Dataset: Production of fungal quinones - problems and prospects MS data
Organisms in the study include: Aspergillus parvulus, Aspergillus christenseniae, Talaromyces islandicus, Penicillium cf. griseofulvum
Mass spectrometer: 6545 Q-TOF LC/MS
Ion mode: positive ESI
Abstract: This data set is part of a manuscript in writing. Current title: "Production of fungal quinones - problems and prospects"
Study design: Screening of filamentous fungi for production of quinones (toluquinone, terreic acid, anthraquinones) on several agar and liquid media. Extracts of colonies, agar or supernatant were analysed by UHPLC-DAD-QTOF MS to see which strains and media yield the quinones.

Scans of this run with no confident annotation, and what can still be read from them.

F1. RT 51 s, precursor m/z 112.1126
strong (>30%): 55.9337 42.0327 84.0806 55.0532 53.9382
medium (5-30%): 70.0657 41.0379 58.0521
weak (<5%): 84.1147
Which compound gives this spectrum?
Ion formula C7H14N+; adduct and structure open. May be an in-source fragment.
Peak formulas, by exact mass: 41.0379 C3H5+; 42.0327 C2H4N+; 55.0532 C4H7+; 70.0657 C4H8N+; 84.0806 C5H10N+

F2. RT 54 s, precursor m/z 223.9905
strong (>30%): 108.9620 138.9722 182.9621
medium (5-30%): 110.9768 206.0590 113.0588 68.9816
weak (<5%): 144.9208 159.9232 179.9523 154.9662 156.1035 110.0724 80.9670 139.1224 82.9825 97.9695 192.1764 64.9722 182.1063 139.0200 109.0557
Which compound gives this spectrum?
Likely inorganic or metal-containing ion.

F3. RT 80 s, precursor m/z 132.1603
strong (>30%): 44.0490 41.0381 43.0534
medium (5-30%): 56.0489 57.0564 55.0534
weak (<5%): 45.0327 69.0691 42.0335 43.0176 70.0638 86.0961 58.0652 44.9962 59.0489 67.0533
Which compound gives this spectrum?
Formula: undetermined. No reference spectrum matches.

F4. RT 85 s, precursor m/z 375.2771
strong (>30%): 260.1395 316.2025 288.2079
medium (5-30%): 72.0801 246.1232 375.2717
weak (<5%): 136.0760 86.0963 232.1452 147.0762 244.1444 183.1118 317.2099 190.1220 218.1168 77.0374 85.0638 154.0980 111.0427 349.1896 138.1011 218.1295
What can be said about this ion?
Best ion formula, uncertain: C21H35N4O2+.
Peak formulas, by exact mass: 72.0801 C4H10N+; 86.0963 C5H12N+; 136.0760 C8H10NO+; 246.1232 C13H16N3O2+; 260.1395 C14H18N3O2+; 316.2025 C18H26N3O2+; 375.2717 precursor

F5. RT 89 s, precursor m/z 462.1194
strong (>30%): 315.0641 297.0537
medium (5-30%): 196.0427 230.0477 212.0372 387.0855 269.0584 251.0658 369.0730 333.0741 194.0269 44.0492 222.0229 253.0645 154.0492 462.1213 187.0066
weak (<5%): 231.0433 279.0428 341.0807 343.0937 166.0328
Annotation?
Precursor loses C2H5NO2 to 387.0855. Candidate ion formulas, none certain: C17H24N3O10S+ (score 0.61, explains 100%). If right, neutral C17H23N3O10S, [M+H]+. Assuming C17H24N3O10S+: fragment formulas: 387.0855 C15H19N2O8S+, 369.0730 C15H17N2O7S+, 333.0741 C12H17N2O7S+, 315.0641 C12H15N2O6S+, 269.0584 C11H13N2O4S+, 251.0658 C11H11N2O5+, 230.0477 C9H12NO4S+, 212.0372 C9H10NO3S+, 196.0427 C9H10NO2S+, 194.0269 C9H8NO2S+, 154.0492 C7H8NO3+, 44.0492 C2H6N+. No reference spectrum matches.

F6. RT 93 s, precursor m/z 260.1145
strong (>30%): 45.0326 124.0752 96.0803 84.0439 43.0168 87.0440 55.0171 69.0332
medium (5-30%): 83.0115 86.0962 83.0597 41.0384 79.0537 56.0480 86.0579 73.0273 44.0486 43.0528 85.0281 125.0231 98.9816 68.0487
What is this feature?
Ion formula C11H18NO6+; adduct and structure open. A better scan would help confirm this.
Peak formulas, by exact mass: 41.0384 C3H5+; 43.0168 C2H3O+; 44.0486 C2H6N+; 45.0326 C2H5O+; 55.0171 C3H3O+; 68.0487 C4H6N+; 69.0332 C4H5O+; 73.0273 C3H5O2+; 79.0537 C6H7+; 83.0115 C4H3O2+; 84.0439 C4H6NO+; 85.0281 C4H5O2+; 86.0962 C5H12N+; 87.0440 C4H7O2+; 96.0803 C6H10N+; 124.0752 C7H10NO+; 125.0231 C6H5O3+

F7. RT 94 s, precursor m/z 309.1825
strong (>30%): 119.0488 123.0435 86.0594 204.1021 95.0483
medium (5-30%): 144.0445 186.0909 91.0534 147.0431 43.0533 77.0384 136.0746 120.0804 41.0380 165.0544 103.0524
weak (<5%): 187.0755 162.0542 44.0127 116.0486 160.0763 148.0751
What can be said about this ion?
Ion C16H25N2O4+, likely [M]+ of C16H25N2O4; structure open. A better scan would help confirm this.
Peak formulas, by exact mass: 41.0380 C3H5+; 43.0533 C3H7+; 77.0384 C6H5+; 86.0594 C4H8NO+; 91.0534 C7H7+; 95.0483 C6H7O+; 119.0488 C8H7O+; 120.0804 C8H10N+; 123.0435 C7H7O2+; 136.0746 C8H10NO+; 144.0445 C9H6NO+; 147.0431 C9H7O2+; 162.0542 C9H8NO2+; 165.0544 C9H9O3+; 204.1021 C12H14NO2+
Structure candidates for C16H25N2O4 [M]+, most likely first: C[N+](C)(C)CCCC(=O)NC(Cc1ccc(O)cc1)C(=O)O (in silico) (0.21); something else (0.79)

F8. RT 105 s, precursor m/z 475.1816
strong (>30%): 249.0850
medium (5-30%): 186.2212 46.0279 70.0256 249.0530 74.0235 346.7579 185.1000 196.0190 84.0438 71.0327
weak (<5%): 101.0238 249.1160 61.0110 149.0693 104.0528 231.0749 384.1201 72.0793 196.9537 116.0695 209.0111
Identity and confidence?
[2M+Na]+ of C10H14N2O4; a weak lead is PyroGlu-Pro, O=C1CCC(C(=O)N2CCCC2C(=O)O)N1 or something close to it. Another ion of the same compound would help confirm this.
Peak formulas, by exact mass: 46.0279 CH4NO+; 70.0256 CH5NNaO+; 74.0235 C2H4NO2+; 84.0438 C4H6NO+; 101.0238 C4H5O3+; 185.1000 C5H14N4NaO2+; 196.0190 C3H6N3O7+

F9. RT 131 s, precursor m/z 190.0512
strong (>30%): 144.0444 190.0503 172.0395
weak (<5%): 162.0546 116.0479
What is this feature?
[M+H]+ of C10H7NO3, probably Kynurenic acid, O=C(O)c1cc(=O)c2ccccc2[nH]1.
Peak formulas, by exact mass: 144.0444 C9H6NO+; 162.0546 C9H8NO2+; 172.0395 C10H6NO2+; 190.0503 precursor
Structure candidates for C10H7NO3 [M+H]+, most likely first: Kynurenic acid, O=C(O)c1cc(=O)c2ccccc2[nH]1 (0.78); 8-hydroxy-2-quinolinecarboxylic acid, O=C(O)c1ccc2cccc(O)c2n1 (0.04); something else (0.18)

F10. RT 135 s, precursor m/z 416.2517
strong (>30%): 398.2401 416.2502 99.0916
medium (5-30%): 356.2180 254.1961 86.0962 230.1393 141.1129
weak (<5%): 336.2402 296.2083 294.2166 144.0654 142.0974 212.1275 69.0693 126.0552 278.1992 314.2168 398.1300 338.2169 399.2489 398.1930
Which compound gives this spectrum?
Precursor loses C6H10O5 to 254.1961. By mass alone: 99.0916 C5H11N2+, 86.0962 C5H12N+. Candidate ion formulas, none certain: C18H34N5O6+ (score 0.30, explains 97%). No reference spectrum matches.

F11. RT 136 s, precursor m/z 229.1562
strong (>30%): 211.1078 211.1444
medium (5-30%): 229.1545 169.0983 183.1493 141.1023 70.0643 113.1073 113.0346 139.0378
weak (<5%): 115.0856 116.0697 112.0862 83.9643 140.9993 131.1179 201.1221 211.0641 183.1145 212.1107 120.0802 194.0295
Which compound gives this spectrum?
Ion formula C11H21N2O3+; adduct and structure open.
Peak formulas, by exact mass: 70.0643 C4H8N+; 113.0346 C4H5N2O2+; 113.1073 C6H13N2+; 115.0856 C5H11N2O+; 116.0697 C5H10NO2+; 141.1023 C7H13N2O+; 183.1493 C10H19N2O+; 211.1444 C11H19N2O2+; 229.1545 precursor

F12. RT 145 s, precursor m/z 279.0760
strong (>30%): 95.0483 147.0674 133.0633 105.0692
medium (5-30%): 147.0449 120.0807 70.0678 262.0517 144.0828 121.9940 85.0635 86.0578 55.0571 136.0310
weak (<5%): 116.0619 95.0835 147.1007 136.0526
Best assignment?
Ion C14H12N2NaO3+, likely [M+Na]+ of C14H12N2O3; structure open. Another ion of the same compound would help confirm this.
Peak formulas, by exact mass: 95.0483 C6H7O+; 105.0692 C8H9+; 120.0807 C8H10N+; 133.0633 C9H9O+; 147.0674 C9H9NO+•

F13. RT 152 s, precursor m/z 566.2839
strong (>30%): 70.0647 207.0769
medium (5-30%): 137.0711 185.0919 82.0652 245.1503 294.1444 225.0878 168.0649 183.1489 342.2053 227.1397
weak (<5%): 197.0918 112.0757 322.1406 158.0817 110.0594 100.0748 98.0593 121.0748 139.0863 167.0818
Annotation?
By mass alone: 82.0652 C5H8N+, 70.0647 C4H8N+. Commonly read as 70.0647 (proline immonium), though other structures fit. Formula: undetermined. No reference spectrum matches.

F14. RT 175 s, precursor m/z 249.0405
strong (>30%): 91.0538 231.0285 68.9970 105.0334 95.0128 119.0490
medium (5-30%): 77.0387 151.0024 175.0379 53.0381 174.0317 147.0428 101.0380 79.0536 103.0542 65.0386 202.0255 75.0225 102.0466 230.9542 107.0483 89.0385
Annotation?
Ion formula C12H9O6+; adduct and structure open.
Peak formulas, by exact mass: 53.0381 C4H5+; 65.0386 C5H5+; 68.9970 C3HO2+; 77.0387 C6H5+; 89.0385 C7H5+; 95.0128 C5H3O2+; 101.0380 C8H5+; 103.0542 C8H7+; 105.0334 C7H5O+; 119.0490 C8H7O+; 147.0428 C9H7O2+; 174.0317 C10H6O3+•; 175.0379 C10H7O3+; 202.0255 C11H6O4+•; 231.0285 C12H7O5+

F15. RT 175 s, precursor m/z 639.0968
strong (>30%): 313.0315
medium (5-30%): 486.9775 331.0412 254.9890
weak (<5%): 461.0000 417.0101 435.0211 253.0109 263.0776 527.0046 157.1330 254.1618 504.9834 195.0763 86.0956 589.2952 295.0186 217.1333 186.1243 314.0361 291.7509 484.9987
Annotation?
Ion C28H24NaO16+, likely [2M+Na]+ of C14H12O8; structure open. Another ion of the same compound would help confirm this.
Peak formulas, by exact mass: 331.0412 C14H12NaO8+
